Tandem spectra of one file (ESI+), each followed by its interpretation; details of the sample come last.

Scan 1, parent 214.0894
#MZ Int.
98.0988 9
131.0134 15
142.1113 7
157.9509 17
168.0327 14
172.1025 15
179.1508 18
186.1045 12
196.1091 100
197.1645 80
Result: Ion formula probably C10H16NO2S+. A better scan would help confirm this. Some main peaks are unassigned, so the spectrum may be mixed. It comes off at 9 s.

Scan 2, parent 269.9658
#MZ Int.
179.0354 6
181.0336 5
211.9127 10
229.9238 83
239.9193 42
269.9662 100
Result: Likely inorganic or metal-containing ion. It comes off at 9 s.

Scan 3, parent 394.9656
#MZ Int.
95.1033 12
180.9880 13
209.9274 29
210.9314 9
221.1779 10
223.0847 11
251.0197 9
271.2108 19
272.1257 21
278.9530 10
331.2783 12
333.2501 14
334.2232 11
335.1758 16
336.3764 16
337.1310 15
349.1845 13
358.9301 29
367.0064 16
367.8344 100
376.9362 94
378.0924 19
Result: Likely inorganic or metal-containing ion. A better scan would help confirm this. It comes off at 20 s.

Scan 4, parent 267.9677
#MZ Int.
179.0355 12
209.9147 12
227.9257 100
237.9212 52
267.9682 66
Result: Likely inorganic or metal-containing ion. It comes off at 27 s.

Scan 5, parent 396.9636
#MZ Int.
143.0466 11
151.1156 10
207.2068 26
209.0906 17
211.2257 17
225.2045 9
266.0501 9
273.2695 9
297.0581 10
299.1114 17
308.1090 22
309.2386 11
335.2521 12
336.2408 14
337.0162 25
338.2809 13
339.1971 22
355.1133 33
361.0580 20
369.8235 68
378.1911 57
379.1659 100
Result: Likely inorganic or metal-containing ion. A better scan would help confirm this. It comes off at 31 s.

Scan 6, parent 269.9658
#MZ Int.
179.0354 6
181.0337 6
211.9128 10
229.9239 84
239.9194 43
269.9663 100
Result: Likely inorganic or metal-containing ion. It comes off at 39 s.

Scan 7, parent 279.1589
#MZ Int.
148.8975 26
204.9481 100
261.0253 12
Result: The ion is C16H23O4+. A better scan would help confirm this. Some main peaks are unassigned, so the spectrum may be mixed. It comes off at 41 s.

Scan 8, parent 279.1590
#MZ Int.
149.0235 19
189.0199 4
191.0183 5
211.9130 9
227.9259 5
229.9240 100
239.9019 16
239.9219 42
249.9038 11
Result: Ion formula probably C16H23O4+. Some main peaks are unassigned, so the spectrum may be mixed. It comes off at 67 s.

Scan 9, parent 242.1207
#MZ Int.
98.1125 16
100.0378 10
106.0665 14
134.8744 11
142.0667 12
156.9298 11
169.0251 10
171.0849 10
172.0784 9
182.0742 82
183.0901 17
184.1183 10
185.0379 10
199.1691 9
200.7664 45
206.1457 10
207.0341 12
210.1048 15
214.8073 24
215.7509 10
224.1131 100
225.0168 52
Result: Ion formula probably C12H20NO2S+. A better scan would help confirm this. Some main peaks are unassigned, so the spectrum may be mixed. It comes off at 75 s.

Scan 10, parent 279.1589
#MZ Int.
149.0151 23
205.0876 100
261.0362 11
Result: Ion formula probably C16H23O4+. A better scan would help confirm this. It comes off at 89 s.

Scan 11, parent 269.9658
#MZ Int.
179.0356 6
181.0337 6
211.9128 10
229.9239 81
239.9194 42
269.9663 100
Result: Likely inorganic or metal-containing ion. It comes off at 89 s.

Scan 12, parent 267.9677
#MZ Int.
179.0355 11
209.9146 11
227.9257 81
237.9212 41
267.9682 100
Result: Likely inorganic or metal-containing ion. It comes off at 91 s.

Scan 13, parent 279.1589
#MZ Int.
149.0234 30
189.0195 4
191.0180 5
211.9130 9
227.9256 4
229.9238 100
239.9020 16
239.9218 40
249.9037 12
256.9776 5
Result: Ion formula probably C16H23O4+. Some main peaks are unassigned, so the spectrum may be mixed. It comes off at 120 s.

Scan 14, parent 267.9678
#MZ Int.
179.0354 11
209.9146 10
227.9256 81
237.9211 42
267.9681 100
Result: Likely inorganic or metal-containing ion. It comes off at 121 s.

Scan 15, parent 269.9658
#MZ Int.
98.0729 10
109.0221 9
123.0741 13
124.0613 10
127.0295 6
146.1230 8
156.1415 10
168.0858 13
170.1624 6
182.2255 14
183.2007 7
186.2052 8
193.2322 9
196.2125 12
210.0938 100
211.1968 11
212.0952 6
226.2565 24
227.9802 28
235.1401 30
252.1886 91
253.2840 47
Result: Likely inorganic or metal-containing ion. A better scan would help confirm this. It comes off at 124 s.

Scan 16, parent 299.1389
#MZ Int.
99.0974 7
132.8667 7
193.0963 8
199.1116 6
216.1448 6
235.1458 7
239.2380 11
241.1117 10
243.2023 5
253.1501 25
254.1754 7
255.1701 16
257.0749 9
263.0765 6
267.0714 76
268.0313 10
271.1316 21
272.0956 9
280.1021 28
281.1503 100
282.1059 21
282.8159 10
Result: Ion formula probably C17H19N2O3+. A better scan would help confirm this. Some main peaks are unassigned, so the spectrum may be mixed. It comes off at 139 s.

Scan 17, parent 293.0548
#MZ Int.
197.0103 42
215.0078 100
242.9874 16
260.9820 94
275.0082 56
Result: Likely inorganic or metal-containing ion. A better scan would help confirm this. It comes off at 140 s.

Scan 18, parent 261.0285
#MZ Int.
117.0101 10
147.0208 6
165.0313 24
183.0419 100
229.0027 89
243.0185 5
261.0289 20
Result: Likely metal adduct ion. It comes off at 141 s.

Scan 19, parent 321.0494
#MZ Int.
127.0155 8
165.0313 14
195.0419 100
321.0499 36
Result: Formula candidates: C8H19O9P2+ 0.79; C14H15ClNaO5+ 0.16. If right, neutral C8H18O9P2, [M+H]+. Assuming C8H19O9P2+: peaks explained: 195.0419 C6H12O5P+, 165.0313 C5H10O4P+, 127.0155 C2H8O4P+. It comes off at 147 s.

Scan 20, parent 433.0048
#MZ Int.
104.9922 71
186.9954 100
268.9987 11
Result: Probably not a sample metabolite as such: salt cluster ion, C10H15O10Na6+. It comes off at 158 s.

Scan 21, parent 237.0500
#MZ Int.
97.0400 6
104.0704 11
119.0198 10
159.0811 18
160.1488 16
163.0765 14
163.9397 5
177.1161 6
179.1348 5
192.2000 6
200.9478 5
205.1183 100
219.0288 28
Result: Small ions: 97.0400 C4H5N2O+. It comes off at 161 s.

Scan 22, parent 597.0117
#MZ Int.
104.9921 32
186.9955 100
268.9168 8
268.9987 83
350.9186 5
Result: Probably not a sample metabolite as such: salt cluster ion, C14H21O14Na8+. It comes off at 163 s.

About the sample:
Mass spectrometer: LTQ Velos ETD
Sample: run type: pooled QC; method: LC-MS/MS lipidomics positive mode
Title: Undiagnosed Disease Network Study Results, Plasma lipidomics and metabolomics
